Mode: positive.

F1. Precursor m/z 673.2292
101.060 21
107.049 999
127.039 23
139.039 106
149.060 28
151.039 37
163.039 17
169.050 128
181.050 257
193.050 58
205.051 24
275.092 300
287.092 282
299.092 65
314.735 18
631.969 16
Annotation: Formula candidates: C37H37O12+ (95% of fragment height); C25H41N2O19+ (95% of fragment height). The first would be C37H36O12 as [M+H]+. If C37H37O12+: peaks explained: 299.092 C17H15O5+, 287.092 C16H15O5+, 275.092 C15H15O5+, 193.050 C10H9O4+, 181.050 C9H9O4+, 169.050 C8H9O4+, 139.039 C7H7O3+, 107.049 C7H7O+. Elutes at 10.9 min.

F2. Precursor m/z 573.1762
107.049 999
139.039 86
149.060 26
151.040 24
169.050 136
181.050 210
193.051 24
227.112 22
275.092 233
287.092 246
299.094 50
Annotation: By mass alone: 139.039 C7H7O3+, 107.049 C7H7O+. Elutes at 10.9 min.

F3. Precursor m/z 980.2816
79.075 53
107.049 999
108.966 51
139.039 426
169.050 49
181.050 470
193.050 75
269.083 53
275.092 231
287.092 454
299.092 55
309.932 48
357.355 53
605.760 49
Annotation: By mass alone: 139.039 C7H7O3+, 107.049 C7H7O+. Elutes at 11.4 min.

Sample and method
MS platform: Q Exactive
Preparation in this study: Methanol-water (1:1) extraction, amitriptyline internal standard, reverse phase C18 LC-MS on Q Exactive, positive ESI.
Extract: methanol-water (1:1)
Time: 6 h
Run type: medium control
Medium: diluted BHI
Method: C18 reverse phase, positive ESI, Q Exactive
Setting: anaerobic
Treatment: phloretin
Title: Bacteroides thetaiotaomicron
Tags: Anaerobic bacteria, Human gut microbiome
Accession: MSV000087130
